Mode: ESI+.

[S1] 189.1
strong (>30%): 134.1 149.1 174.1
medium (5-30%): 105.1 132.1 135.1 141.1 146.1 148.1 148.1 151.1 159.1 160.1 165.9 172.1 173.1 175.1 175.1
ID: Tentative composition C12H17N2+. A better scan would help confirm this. tR 13.0 min.

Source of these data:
Sample origin: Homo sapiens
Mass spectrometer: maXis
Preparation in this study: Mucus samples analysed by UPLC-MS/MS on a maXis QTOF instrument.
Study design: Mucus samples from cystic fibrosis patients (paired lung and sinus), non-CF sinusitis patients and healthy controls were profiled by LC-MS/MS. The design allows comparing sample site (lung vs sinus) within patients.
Run details: material: lung mucus (sputum)
Title: CF sinusitis samples
